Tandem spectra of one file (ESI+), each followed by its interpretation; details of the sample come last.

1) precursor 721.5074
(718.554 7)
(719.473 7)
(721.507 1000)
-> Best ion formula, uncertain: C36H74NaO12+. Another ion of the same compound would help confirm this. RT 7.0 min.

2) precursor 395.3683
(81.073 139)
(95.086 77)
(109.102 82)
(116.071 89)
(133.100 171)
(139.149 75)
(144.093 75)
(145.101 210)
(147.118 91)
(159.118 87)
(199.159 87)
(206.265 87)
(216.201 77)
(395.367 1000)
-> Ion formula C29H47+; adduct and structure open. A better scan would help confirm this. RT 6.9 min.

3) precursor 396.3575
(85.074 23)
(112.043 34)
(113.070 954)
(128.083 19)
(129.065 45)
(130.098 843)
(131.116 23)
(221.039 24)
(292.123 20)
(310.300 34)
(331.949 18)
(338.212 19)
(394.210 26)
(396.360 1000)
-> Low-mass fragments fit 113.070 C5H9N2O+. Candidate ion formulas, none certain: C23H46N3O2+ (score 0.23, explains 49%). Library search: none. RT 7.1 min.

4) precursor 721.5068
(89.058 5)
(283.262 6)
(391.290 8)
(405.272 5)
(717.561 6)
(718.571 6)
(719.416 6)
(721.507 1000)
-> Best ion formula, uncertain: C36H74NaO12+. Another ion of the same compound would help confirm this. RT 7.0 min.

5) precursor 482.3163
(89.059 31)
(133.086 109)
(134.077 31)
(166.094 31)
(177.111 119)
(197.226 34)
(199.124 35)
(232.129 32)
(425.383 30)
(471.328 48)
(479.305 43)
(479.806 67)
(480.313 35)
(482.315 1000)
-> Low-mass fragments fit 133.086 C6H13O3+, 89.059 C4H9O2+. Commonly read as 133.086 (polyethylene glycol unit), 89.059 (polyethylene glycol unit), though other structures fit. No formula scored well. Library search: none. RT 6.9 min.

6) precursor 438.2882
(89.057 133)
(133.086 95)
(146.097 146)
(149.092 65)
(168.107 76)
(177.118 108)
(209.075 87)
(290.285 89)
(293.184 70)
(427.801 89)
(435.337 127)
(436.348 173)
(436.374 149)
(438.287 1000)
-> Low-mass fragments fit 146.097 C10H12N+, 133.086 C6H13O3+. Commonly read as 133.086 (polyethylene glycol unit), though other structures fit. No formula scored well. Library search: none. RT 7.0 min.

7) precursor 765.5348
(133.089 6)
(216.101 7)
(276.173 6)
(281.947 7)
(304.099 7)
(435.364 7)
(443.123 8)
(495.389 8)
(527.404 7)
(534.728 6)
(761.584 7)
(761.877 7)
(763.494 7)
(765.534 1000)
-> Best ion formula, uncertain: C38H78NaO13+. Another ion of the same compound would help confirm this. RT 7.0 min.

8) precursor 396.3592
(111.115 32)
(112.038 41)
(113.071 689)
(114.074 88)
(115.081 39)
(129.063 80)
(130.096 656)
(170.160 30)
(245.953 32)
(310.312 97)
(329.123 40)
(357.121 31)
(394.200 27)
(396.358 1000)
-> Best ion formula, uncertain: C23H46N3O2+. A better scan would help confirm this. RT 7.2 min.
Peak assignments: 113.071 = C5H9N2O+; 130.096 = C5H12N3O+; 396.358 = precursor

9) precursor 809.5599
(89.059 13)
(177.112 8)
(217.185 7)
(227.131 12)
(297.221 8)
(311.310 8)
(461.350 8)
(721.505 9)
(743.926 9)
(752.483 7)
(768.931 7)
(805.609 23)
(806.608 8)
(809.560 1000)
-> Best ion formula, uncertain: C40H82NaO14+. Another ion of the same compound would help confirm this. RT 7.0 min.

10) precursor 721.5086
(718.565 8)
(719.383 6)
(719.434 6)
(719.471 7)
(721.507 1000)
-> Best ion formula, uncertain: C36H74NaO12+. Another ion of the same compound would help confirm this. RT 7.0 min.

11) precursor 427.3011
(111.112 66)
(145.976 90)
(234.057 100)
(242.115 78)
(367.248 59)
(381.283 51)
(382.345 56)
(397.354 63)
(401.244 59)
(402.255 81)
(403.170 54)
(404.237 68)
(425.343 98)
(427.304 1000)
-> Best ion formula, uncertain: C22H44NaO6+. Another ion of the same compound would help confirm this. RT 6.8 min.

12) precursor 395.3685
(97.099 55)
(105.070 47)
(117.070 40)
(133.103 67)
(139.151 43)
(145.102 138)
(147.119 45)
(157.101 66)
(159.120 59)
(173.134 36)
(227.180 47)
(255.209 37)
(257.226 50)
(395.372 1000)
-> Low-mass fragments fit 157.101 C12H13+, 145.102 C11H13+, 117.070 C9H9+, 105.070 C8H9+. No formula scored well. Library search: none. RT 6.9 min.

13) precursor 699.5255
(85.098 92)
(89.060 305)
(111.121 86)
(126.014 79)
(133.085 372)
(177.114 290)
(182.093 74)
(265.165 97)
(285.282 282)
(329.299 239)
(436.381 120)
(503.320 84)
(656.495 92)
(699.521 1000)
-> Low-mass fragments fit 89.060 C4H9O2+. Commonly read as 89.060 (polyethylene glycol unit), though other structures fit. No formula scored well. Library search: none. RT 7.0 min.

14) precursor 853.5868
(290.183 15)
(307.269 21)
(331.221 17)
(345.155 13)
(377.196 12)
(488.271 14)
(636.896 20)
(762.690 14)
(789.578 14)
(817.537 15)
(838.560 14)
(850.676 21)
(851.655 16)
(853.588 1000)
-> Best ion formula, uncertain: C42H86NaO15+. Another ion of the same compound would help confirm this. RT 7.0 min.

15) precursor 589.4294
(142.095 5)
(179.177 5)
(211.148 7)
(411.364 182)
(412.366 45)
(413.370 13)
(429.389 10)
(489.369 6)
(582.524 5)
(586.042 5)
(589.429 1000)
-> Best ion formula, uncertain: C30H62NaO9+. Another ion of the same compound would help confirm this. RT 7.1 min.
